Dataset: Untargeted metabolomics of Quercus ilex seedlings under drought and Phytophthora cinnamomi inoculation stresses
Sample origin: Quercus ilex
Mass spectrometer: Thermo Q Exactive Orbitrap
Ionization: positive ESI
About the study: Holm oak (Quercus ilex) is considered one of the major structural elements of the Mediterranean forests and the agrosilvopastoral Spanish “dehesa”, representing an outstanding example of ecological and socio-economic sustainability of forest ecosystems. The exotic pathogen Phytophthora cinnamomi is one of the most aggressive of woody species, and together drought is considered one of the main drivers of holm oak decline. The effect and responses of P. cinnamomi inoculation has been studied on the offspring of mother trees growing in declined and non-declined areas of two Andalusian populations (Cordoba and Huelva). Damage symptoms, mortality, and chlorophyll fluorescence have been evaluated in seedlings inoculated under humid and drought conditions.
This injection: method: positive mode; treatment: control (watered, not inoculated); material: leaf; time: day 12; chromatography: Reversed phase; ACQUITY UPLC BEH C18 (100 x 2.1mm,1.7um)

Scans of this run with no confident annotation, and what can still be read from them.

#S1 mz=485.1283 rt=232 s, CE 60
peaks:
  - [69.0335, 43, "C4H5O+"]
  - [79.0177, 288, "C5H3O+"]
  - [81.0335, 139, "C5H5O+"]
  - [85.0283, 45, "C4H5O2+"]
  - [95.0489, 23]
  - [97.0283, 108, "C5H5O2+"]
  - [107.0129, 72]
  - [109.0286, 63, "C6H5O2+"]
  - [125.0236, 64, "C6H5O3+"]
  - [127.0390, 69, "C6H7O3+"]
  - [143.0338, 59, "C6H7O4+"]
  - [153.0182, 1000, "C7H5O4+"]
  - [169.8037, 23]
  - [171.0290, 72, "C7H7O5+"]
  - [183.0647, 30]
  - [297.0601, 78, "C13H13O8+"]
  - [299.3513, 24]
  - [347.2899, 25]
  - [453.4919, 25]
What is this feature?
[M+H]+ of C21H24O13; a weak lead is COc1cc(O)cc(OC)c1OC1OC(COC(=O)c2cc(O)c(O)c(O)c2)C(O)C(O)C1O or something close to it. Likely class: Organooxygen compounds.

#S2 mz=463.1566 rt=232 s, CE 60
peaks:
  - [69.0334, 63, "C4H5O+"]
  - [85.0282, 26]
  - [123.0439, 56, "C7H7O2+ (*c1ccc(O)c(OC)c1)"]
  - [147.0441, 38]
  - [165.0543, 138, "C9H9O3+"]
  - [179.0206, 21]
  - [205.0471, 1000, "C9H10NaO4+"]
  - [206.0496, 55]
  - [224.2793, 28]
  - [266.0761, 399, "C11H15NaO6+•"]
  - [266.1048, 36]
  - [267.0809, 73]
  - [279.9814, 22]
  - [311.2462, 25]
  - [463.1567, 824, "precursor"]
Which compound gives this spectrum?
[M+Na]+ of C21H28O10, probably COc1cc(C(O)C(CO)Oc2c(OC)cc(C(O)C(O)CO)cc2OC)ccc1O.
Structure candidates for C21H28O10 [M+Na]+, most likely first: COc1cc(C(O)C(CO)Oc2c(OC)cc(C(O)C(O)CO)cc2OC)ccc1O (0.70); other (0.30)

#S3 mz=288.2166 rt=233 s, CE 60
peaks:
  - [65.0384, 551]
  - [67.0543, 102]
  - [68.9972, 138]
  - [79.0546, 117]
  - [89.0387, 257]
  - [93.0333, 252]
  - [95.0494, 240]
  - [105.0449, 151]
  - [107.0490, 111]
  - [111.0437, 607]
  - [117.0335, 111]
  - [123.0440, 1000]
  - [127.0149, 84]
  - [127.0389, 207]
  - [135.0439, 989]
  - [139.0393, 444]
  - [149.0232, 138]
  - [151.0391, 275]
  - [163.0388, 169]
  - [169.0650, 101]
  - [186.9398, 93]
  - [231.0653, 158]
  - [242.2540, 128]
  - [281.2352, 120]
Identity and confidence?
Fragments with one fitting formula: 105.0449 C6H5N2+, 79.0546 C6H7+, 67.0543 C5H7+, 65.0384 C5H5+.

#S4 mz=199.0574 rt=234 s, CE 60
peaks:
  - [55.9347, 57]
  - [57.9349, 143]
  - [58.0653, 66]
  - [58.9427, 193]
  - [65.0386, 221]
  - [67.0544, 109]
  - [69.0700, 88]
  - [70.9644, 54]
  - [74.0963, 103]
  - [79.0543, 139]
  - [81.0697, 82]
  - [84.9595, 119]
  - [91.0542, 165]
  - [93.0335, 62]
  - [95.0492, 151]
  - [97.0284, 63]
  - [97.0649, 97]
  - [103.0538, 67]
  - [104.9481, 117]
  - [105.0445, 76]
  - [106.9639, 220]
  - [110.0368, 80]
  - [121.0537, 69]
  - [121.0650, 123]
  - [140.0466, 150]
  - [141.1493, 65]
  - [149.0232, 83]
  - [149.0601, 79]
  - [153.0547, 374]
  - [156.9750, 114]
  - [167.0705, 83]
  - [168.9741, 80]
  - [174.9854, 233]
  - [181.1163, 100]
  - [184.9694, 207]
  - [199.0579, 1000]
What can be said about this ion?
Best ion formula, uncertain: C7H12NaO5+.

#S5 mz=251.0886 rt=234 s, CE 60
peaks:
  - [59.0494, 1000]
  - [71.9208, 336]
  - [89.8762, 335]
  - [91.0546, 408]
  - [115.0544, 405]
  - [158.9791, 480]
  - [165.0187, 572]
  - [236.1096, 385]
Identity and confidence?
The ion is C11H16NaO5+. Another ion of the same compound would help confirm this.

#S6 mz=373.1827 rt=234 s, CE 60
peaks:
  - [69.0332, 13, "C4H5O+"]
  - [91.0542, 19, "C7H7+"]
  - [91.0872, 9]
  - [95.0493, 12, "C6H7O+"]
  - [102.0463, 11, "C8H6+•"]
  - [103.0522, 11]
  - [123.0440, 16, "C7H7O2+"]
  - [203.0527, 25, "C6H12NaO6+"]
  - [292.2315, 16]
  - [373.1833, 1000, "precursor"]
Best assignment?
Ion C16H30NaO8+, likely [M+Na]+ of C16H30O8; structure open. This scan alone may not settle the call.

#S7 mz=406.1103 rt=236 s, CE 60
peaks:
  - [69.0334, 47, "C4H5O+"]
  - [123.0439, 29]
  - [165.0544, 47, "C9H9O3+"]
  - [198.0527, 91, "C10H9NNaO2+"]
  - [244.0578, 1000, "C11H11NNaO4+"]
  - [245.0614, 48]
  - [406.1105, 360, "precursor"]
Which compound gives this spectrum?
Ion C17H21NNaO9+, likely [M+Na]+ of C17H21NO9; structure open.

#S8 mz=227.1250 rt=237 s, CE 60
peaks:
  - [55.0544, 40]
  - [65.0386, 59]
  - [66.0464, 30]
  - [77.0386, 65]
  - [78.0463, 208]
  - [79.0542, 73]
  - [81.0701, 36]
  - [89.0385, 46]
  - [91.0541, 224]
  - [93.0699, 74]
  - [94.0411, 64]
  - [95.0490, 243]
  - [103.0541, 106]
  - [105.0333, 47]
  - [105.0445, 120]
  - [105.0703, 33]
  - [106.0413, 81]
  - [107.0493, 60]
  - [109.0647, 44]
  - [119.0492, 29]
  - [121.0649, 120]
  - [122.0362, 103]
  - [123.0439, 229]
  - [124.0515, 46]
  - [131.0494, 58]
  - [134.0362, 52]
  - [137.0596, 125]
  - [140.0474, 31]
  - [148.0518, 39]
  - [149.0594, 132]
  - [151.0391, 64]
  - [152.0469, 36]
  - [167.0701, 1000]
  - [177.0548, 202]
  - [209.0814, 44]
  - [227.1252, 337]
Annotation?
The ion is C10H20NaO4+. Another ion of the same compound would help confirm this. The spectrum may be mixed.

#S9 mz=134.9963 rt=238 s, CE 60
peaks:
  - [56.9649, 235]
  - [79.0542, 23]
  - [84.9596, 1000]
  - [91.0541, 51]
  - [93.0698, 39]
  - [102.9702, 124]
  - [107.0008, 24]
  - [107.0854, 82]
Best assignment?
Probably not a sample metabolite as such: calcium adduct ion, CaC2H7O4+. The spectrum may be mixed.

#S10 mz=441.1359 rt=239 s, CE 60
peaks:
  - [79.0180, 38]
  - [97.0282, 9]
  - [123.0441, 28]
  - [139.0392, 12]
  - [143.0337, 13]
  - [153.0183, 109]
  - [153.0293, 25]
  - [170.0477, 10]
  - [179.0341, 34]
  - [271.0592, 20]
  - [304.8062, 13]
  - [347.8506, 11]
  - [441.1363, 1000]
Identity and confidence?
Ranked ion formulas (unconfirmed): C16H21N6O9+, score 0.65. If right, neutral C16H20N6O9, [M+H]+. Under C16H21N6O9+: peaks explained: 153.0293 C6H5N2O3+, 153.0183 C7H5O4+, 143.0337 C6H7O4+, 139.0392 C7H7O3+, 123.0441 C7H7O2+, 97.0282 C5H5O2+, 79.0180 C5H3O+.

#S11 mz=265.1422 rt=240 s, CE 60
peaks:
  - [67.0541, 289, "C5H7+"]
  - [69.0334, 237, "C4H5O+"]
  - [79.0541, 347, "C6H7+"]
  - [81.0698, 165, "C6H9+"]
  - [91.0541, 1000, "C7H7+"]
  - [93.0698, 326, "C7H9+"]
  - [95.0490, 408, "C6H7O+"]
  - [105.0447, 203]
  - [105.0698, 688, "C8H9+"]
  - [107.0854, 160, "C8H11+"]
  - [109.0648, 194, "C7H9O+"]
  - [111.0440, 179, "C6H7O2+"]
  - [115.0541, 252, "C9H7+"]
  - [117.0697, 243, "C9H9+"]
  - [119.0854, 641, "C9H11+"]
  - [121.0647, 368, "C8H9O+"]
  - [128.0618, 185, "C10H8+•"]
  - [129.0697, 332, "C10H9+"]
  - [131.0855, 334, "C10H11+"]
  - [135.0803, 459, "C9H11O+"]
  - [141.0697, 160, "C11H9+"]
  - [143.0853, 148, "C11H11+"]
  - [145.0647, 160, "C10H9O+"]
  - [145.1011, 219, "C11H13+"]
  - [147.0802, 257, "C10H11O+"]
  - [158.0725, 179, "C11H10O+•"]
  - [159.0803, 250, "C11H11O+"]
  - [159.1166, 200, "C12H15+"]
  - [161.0959, 225, "C11H13O+"]
  - [165.0910, 144, "C10H13O2+"]
  - [175.0752, 349, "C11H11O2+ loss of C4H10O2"]
  - [175.1114, 196, "C12H15O+ loss of C3H6O3"]
  - [187.1114, 193, "C13H15O+ loss of C2H6O3"]
  - [201.1273, 203, "C14H17O+ loss of CH2O2 + H2O"]
  - [203.1067, 157, "C13H15O2+ loss of C2H6O2"]
  - [265.1414, 175, "precursor"]
Which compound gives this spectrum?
The ion is C15H21O4+. This scan alone may not settle the call.

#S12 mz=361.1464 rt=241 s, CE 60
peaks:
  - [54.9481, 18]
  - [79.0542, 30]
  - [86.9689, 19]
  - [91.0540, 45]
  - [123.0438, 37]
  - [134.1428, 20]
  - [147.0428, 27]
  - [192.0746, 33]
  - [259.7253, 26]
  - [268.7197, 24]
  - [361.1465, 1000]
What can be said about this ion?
Best ion formula, uncertain: C19H22NO6+. The selected precursor is its M+1 isotope peak.

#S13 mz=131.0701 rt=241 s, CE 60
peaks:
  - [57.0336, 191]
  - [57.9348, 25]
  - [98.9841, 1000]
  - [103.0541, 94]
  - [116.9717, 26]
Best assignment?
Ion C6H11O3+, likely [M+H]+ of C6H10O3; structure open. Some main peaks are unassigned, so the spectrum may be mixed.

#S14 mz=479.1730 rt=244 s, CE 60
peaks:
  - [303.1046, 5, "C11H20NaO8+"]
  - [321.1155, 7, "C11H22NaO9+"]
  - [363.1267, 22, "C13H24NaO10+"]
  - [419.1523, 33, "C16H28NaO11+ loss of C2H4O2"]
  - [479.1730, 1000, "precursor"]
Which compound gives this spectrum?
Ion C18H32NaO13+, likely [M+Na]+ of C18H32O13; structure open.

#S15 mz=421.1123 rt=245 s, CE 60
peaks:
  - [66.9126, 47]
  - [68.9970, 78, "C3HO2+"]
  - [69.0335, 77, "C4H5O+"]
  - [72.9749, 50]
  - [77.0385, 89, "C6H5+"]
  - [83.0489, 100, "C5H7O+"]
  - [85.0283, 69, "C4H5O2+"]
  - [91.0543, 158, "C7H7+"]
  - [95.0493, 90, "C6H7O+"]
  - [107.0492, 90, "C7H7O+"]
  - [119.0493, 143, "C8H7O+"]
  - [123.0439, 1000, "C7H7O2+"]
  - [139.0391, 68, "C7H7O3+"]
  - [147.0441, 283, "C9H7O2+"]
  - [151.0395, 90, "C8H7O3+"]
  - [152.9079, 60]
  - [161.0600, 87, "C10H9O2+"]
  - [163.0391, 77, "C9H7O3+"]
  - [165.0184, 224, "C8H5O4+"]
  - [165.0549, 86, "C9H9O3+"]
  - [179.0337, 352, "C9H7O4+"]
  - [183.0280, 111, "C8H7O5+"]
  - [191.0338, 85, "C10H7O4+"]
  - [221.0427, 87]
  - [233.0450, 198, "C12H9O5+"]
  - [317.0654, 112, "C16H13O7+"]
  - [324.3048, 67]
  - [379.9360, 73]
What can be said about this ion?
Ion C20H21O10+, likely [M+H]+ of C20H20O10; structure open.
